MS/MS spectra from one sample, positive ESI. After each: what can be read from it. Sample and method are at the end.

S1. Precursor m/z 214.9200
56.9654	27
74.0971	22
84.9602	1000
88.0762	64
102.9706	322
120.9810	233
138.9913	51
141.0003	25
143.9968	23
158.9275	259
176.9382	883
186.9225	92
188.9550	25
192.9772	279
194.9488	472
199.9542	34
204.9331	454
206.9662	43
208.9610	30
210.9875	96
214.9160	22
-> Likely inorganic or metal-containing ion. RT = 2.3 min

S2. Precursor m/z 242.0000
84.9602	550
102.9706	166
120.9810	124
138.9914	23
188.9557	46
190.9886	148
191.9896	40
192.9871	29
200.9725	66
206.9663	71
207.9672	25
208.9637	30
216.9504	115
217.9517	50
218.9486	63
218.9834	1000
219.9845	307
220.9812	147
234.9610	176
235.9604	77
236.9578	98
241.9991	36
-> Likely inorganic or metal-containing ion. RT = 2.3 min

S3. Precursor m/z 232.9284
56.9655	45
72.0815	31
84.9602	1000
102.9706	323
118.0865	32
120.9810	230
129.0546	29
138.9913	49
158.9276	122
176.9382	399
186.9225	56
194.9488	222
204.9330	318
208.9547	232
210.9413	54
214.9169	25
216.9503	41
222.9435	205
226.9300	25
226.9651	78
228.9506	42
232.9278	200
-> Likely inorganic or metal-containing ion. RT = 2.3 min

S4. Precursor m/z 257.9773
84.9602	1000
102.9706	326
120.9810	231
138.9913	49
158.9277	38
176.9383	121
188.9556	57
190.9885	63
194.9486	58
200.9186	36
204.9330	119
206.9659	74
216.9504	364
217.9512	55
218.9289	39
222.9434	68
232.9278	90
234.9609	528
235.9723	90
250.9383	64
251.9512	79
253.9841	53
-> Likely inorganic or metal-containing ion. RT = 2.3 min

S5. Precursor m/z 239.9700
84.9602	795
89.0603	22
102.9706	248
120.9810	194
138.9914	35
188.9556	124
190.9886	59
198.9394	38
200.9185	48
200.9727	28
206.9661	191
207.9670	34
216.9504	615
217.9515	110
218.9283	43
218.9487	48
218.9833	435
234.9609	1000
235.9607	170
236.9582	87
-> Likely inorganic or metal-containing ion. RT = 2.3 min

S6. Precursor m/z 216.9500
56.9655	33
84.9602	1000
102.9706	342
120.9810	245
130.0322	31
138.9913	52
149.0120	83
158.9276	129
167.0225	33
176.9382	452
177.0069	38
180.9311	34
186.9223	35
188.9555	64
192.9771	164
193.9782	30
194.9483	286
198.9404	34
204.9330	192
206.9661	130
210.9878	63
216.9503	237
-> Likely inorganic or metal-containing ion. RT = 2.4 min

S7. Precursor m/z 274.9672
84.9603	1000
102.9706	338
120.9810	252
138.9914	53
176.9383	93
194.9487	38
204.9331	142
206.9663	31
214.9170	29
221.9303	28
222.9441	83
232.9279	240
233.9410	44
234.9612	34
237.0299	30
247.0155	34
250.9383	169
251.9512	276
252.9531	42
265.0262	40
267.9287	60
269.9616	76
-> Likely inorganic or metal-containing ion. RT = 2.4 min

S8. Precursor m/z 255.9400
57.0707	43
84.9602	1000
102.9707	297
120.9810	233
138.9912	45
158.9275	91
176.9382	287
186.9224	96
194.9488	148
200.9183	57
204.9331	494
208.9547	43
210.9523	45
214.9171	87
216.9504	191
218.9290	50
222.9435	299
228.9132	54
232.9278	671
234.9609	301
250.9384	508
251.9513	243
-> Likely inorganic or metal-containing ion. RT = 2.4 min

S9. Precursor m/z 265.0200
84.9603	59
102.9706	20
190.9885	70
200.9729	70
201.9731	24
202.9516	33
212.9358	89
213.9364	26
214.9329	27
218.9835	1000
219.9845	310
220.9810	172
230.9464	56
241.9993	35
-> Likely inorganic or metal-containing ion. RT = 2.4 min

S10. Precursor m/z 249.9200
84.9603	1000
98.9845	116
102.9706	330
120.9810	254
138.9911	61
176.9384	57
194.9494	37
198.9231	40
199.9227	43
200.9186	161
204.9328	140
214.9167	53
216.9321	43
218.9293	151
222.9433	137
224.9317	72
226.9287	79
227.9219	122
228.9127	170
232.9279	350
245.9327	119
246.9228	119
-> Likely inorganic or metal-containing ion. RT = 2.4 min

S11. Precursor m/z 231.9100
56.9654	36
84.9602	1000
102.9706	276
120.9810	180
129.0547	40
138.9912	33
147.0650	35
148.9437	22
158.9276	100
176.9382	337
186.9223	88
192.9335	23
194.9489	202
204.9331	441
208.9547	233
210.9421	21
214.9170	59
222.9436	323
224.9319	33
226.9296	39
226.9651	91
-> Likely inorganic or metal-containing ion. RT = 2.4 min

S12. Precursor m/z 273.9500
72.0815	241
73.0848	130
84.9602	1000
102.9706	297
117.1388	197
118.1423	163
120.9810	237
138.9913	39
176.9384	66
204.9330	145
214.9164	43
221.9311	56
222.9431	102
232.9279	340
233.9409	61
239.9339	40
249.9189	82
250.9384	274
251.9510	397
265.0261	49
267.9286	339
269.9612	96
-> Likely inorganic or metal-containing ion. RT = 2.4 min

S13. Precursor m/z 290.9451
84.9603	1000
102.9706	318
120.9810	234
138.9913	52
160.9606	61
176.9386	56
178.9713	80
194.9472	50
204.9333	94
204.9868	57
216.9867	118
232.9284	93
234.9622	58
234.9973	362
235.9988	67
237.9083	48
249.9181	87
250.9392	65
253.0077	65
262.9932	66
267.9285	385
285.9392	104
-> Likely inorganic or metal-containing ion. RT = 2.4 min

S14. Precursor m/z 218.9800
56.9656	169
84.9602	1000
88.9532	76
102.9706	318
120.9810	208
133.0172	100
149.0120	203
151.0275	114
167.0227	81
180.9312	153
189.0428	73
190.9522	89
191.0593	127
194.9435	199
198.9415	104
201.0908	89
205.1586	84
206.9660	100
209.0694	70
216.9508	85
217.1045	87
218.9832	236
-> Likely inorganic or metal-containing ion. RT = 2.4 min

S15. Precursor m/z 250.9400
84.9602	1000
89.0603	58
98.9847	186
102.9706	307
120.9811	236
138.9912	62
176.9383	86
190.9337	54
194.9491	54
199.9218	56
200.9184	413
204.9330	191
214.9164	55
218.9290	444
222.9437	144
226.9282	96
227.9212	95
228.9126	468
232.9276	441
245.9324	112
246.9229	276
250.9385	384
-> Likely inorganic or metal-containing ion. RT = 2.4 min

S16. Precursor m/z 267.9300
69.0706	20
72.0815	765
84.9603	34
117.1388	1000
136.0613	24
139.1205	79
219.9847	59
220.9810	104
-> Unknown. RT = 2.4 min

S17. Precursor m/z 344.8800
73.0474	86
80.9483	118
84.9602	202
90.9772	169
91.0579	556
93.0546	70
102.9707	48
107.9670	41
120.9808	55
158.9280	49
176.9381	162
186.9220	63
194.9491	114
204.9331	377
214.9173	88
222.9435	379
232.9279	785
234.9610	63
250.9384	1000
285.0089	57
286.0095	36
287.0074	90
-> Likely inorganic or metal-containing ion. RT = 2.4 min

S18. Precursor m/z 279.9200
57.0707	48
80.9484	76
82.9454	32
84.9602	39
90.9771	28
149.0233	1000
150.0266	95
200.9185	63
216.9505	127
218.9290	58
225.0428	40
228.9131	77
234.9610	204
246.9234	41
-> Likely inorganic or metal-containing ion. RT = 2.4 min

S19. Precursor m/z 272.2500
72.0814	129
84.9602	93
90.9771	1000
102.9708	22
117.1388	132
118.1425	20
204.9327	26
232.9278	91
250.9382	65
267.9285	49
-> By mass alone: 72.0814 C4H10N+. RT = 2.5 min

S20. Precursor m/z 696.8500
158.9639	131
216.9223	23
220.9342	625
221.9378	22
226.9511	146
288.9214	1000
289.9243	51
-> Likely inorganic or metal-containing ion. RT = 2.5 min

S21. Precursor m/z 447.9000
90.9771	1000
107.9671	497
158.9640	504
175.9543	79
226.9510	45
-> Likely inorganic or metal-containing ion. RT = 2.5 min

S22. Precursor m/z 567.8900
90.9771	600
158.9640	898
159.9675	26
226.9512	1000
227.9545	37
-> Likely inorganic or metal-containing ion. RT = 2.6 min

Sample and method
Source: Theonella swinhoei
Acquired on: Q Exactive
Preparation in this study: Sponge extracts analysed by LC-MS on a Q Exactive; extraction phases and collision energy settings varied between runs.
Dataset: Theonella swinhoei (white chemotype)
